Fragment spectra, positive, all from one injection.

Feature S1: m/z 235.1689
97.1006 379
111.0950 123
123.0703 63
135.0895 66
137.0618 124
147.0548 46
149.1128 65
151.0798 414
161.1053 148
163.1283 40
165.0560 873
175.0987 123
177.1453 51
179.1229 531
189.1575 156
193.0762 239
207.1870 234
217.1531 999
Ion formula C15H23O2+; adduct and structure open. A better scan would help confirm this. Some main peaks are unassigned, so the spectrum may be mixed. Elutes at 12.2 min.

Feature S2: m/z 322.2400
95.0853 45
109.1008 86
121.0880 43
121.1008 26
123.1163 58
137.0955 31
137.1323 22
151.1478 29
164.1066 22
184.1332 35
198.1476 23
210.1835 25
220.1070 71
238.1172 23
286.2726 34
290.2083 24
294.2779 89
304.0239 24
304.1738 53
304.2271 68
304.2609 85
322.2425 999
Fragments with one fitting formula: 121.1008 C9H13+, 109.1008 C8H13+, 95.0853 C7H11+. Elutes at 12.0 min.

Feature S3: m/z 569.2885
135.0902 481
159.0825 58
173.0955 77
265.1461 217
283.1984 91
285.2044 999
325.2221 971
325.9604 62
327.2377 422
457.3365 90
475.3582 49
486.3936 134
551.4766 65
Best ion formula, uncertain: C36H41O6+. A better scan would help confirm this. Some main peaks are unassigned, so the spectrum may be mixed. Elutes at 12.5 min.

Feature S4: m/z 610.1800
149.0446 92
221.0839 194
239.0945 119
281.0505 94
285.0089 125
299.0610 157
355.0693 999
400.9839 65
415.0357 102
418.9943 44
Likely siloxane background ion. Confidence 0.95. Elutes at 12.1 min.

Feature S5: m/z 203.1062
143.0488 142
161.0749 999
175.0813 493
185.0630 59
Ion formula C13H15O2+; adduct and structure open. A better scan would help confirm this. Some main peaks are unassigned, so the spectrum may be mixed. Elutes at 11.4 min.

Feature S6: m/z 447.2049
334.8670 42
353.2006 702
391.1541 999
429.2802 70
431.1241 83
Formula candidates: C30H27N2O2+ 0.38; C22H31N4O4S+ 0.14. Elutes at 10.9 min.

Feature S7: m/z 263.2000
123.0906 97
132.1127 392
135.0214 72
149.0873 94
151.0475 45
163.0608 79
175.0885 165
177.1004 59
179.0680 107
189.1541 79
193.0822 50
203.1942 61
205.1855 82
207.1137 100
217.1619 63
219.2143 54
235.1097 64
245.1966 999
Best ion formula, uncertain: C17H27O2+. A better scan would help confirm this. Some main peaks are unassigned, so the spectrum may be mixed. Elutes at 11.1 min.

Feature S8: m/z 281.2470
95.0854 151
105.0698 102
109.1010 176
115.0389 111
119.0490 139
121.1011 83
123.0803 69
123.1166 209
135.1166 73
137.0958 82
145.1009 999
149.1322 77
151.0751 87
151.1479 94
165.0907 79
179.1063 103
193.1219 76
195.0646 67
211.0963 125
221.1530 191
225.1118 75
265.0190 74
Likely formula C18H32O2 ([M+H]+, ion C18H33O2+). Confidence 0.73. Elutes at 11.7 min.
Annotated peaks: m/z 95.0854 C7H11+ loss of C11H22O2; m/z 105.0698 C8H9+ loss of C10H24O2; m/z 109.1010 C8H13+ loss of C10H20O2; m/z 121.1011 C9H13+ loss of C9H20O2; m/z 123.0803 C8H11O+ loss of C10H22O; m/z 123.1166 C9H15+ loss of C9H18O2; m/z 135.1166 C10H15+ loss of C8H18O2; m/z 137.0958 C9H13O+ loss of C9H20O; m/z 145.1009 C11H13+ loss of C7H20O2; m/z 149.1322 C11H17+ loss of C7H16O2; m/z 151.1479 C11H19+ loss of C7H14O2

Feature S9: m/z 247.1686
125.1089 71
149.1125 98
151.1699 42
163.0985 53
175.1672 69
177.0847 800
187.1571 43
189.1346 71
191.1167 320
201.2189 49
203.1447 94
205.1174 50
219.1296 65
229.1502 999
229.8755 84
Ion formula C16H23O2+; adduct and structure open. A better scan would help confirm this. Some main peaks are unassigned, so the spectrum may be mixed. Elutes at 12.0 min.

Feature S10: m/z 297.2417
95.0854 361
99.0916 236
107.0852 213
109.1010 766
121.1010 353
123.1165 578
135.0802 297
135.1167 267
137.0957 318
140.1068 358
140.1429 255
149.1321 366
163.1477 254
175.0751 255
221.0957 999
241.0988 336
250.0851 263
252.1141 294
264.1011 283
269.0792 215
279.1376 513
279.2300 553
Ion formula C18H33O3+; adduct and structure open. Confidence 0.94. Elutes at 11.3 min.
Annotated peaks: m/z 95.0854 C7H11+; m/z 107.0852 C8H11+ loss of C10H22O3; m/z 109.1010 C8H13+ loss of C10H20O3; m/z 121.1010 C9H13+ loss of C9H20O3; m/z 123.1165 C9H15+ loss of C9H18O3; m/z 135.0802 C9H11O+ loss of C9H22O2; m/z 135.1167 C10H15+ loss of C8H18O3; m/z 137.0957 C9H13O+ loss of C9H20O2; m/z 149.1321 C11H17+ loss of C7H16O3; m/z 163.1477 C12H19+ loss of C6H14O3; m/z 279.2300 C18H31O2+ loss of H2O

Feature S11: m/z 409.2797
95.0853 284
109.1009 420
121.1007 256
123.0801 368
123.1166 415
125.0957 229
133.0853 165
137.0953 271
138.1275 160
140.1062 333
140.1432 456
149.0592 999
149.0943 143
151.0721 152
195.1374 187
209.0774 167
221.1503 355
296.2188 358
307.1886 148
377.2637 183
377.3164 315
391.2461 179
Fragments with one fitting formula: 140.1432 C9H18N+, 138.1275 C9H16N+, 123.1166 C9H15+, 121.1007 C9H13+, 109.1009 C8H13+, 95.0853 C7H11+. Elutes at 11.4 min.

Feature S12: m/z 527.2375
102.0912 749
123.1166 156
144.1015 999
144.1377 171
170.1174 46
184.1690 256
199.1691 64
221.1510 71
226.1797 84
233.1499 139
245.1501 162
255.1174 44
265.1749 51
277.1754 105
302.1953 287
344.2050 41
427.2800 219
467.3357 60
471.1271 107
Fragments with one fitting formula: 123.1166 C9H15+, 102.0912 C5H12NO+. Formula candidates: C28H35N2O8+ 0.14. Elutes at 12.5 min.

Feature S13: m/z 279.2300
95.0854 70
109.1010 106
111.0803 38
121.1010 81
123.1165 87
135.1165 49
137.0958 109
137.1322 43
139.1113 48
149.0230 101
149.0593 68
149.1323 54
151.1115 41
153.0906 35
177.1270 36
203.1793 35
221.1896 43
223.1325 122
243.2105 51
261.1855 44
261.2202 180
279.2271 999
Precursor loses H2O to 261.2202, 2 H2O to 243.2105. Fragments with one fitting formula: 151.1115 C10H15O+, 149.1323 C11H17+, 137.1322 C10H17+, 135.1165 C10H15+, 123.1165 C9H15+, 121.1010 C9H13+, 111.0803 C7H11O+, 109.1010 C8H13+, 95.0854 C7H11+. Elutes at 11.7 min.

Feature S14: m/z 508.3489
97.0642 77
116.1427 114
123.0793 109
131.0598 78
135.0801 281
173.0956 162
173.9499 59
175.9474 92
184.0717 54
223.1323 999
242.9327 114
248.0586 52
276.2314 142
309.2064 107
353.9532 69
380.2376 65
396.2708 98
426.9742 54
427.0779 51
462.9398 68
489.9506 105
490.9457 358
Fragments with one fitting formula: 131.0598 C8H7N2+, 116.1427 C7H18N+. Elutes at 10.9 min.

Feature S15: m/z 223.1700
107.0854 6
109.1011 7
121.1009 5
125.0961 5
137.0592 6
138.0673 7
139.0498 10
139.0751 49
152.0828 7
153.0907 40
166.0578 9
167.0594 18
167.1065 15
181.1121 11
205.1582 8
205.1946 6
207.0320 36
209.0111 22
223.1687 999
Likely siloxane background ion. Confidence 0.95. Elutes at 12.0 min.

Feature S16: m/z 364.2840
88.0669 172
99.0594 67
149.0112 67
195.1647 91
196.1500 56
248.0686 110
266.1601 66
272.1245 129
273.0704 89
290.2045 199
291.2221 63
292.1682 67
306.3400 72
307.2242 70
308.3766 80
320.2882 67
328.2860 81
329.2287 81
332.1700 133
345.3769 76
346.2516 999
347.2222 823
Best ion formula, uncertain: C22H38NO3+. Some main peaks are unassigned, so the spectrum may be mixed. Elutes at 11.4 min.

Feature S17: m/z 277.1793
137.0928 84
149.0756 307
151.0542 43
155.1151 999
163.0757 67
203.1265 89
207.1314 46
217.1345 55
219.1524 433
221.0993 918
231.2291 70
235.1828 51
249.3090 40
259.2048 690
Ion formula C17H25O3+; adduct and structure open. A better scan would help confirm this. Some main peaks are unassigned, so the spectrum may be mixed. Elutes at 11.3 min.

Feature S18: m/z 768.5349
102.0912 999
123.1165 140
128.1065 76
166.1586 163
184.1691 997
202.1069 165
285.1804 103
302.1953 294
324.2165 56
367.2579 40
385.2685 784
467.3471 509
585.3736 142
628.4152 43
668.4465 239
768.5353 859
Fragments with one fitting formula: 166.1586 C11H20N+, 123.1165 C9H15+, 102.0912 C5H12NO+. Elutes at 11.0 min.

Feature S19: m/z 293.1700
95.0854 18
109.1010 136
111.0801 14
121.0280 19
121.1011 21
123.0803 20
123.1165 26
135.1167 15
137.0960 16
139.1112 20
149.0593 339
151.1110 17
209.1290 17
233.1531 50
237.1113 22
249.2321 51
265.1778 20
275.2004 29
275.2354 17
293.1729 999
Formula candidates: C12H25N2O6+ 0.55. If right, neutral C12H24N2O6, [M+H]+. Under C12H25N2O6+: main product ions: 209.1290 C11H17N2O2+, 151.1110 C10H15O+, 149.0593 C9H9O2+, 139.1112 C9H15O+, 137.0960 C9H13O+, 135.1167 C10H15+, 123.1165 C9H15+, 123.0803 C8H11O+, 121.1011 C9H13+, 121.0280 C7H5O2+, 111.0801 C7H11O+, 109.1010 C8H13+, 95.0854 C7H11+. Elutes at 12.2 min.

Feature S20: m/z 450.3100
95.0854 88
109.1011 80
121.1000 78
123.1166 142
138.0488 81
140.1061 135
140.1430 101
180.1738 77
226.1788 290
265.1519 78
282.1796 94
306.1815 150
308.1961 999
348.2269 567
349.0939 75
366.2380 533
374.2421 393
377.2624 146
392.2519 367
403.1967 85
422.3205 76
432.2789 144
Fragments with one fitting formula: 140.1430 C9H18N+, 123.1166 C9H15+, 109.1011 C8H13+, 95.0854 C7H11+. Elutes at 11.9 min.

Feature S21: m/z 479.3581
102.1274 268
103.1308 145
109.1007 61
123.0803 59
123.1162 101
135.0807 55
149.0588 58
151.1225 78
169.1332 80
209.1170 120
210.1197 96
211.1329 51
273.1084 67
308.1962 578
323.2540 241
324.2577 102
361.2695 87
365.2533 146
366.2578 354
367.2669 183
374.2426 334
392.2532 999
Fragments with one fitting formula: 151.1225 C9H15N2+, 135.0807 C9H11O+, 123.1162 C9H15+, 123.0803 C8H11O+, 109.1007 C8H13+, 102.1274 C6H16N+. Elutes at 11.9 min.

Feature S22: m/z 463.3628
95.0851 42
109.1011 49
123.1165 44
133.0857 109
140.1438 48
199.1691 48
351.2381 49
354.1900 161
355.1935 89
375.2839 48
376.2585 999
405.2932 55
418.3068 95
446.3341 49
Formula candidates: C26H47N4O3+ 0.86. If right, neutral C26H46N4O3, [M+H]+. Under C26H47N4O3+: peaks explained: 418.3068 C24H40N3O3+, 376.2585 C21H34N3O3+, 351.2381 C18H31N4O3+, 199.1691 C12H23O2+, 140.1438 C9H18N+, 123.1165 C9H15+, 109.1011 C8H13+, 95.0851 C7H11+. Elutes at 11.5 min.

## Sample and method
Source: Homo sapiens
Acquired on: LTQ Orbitrap Velos
Study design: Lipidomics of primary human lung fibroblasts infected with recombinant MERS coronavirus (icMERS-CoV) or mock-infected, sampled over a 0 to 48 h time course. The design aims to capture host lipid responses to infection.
Time: 48 h
Material: primary lung fibroblasts
Treatment: mock infection (control)
Method: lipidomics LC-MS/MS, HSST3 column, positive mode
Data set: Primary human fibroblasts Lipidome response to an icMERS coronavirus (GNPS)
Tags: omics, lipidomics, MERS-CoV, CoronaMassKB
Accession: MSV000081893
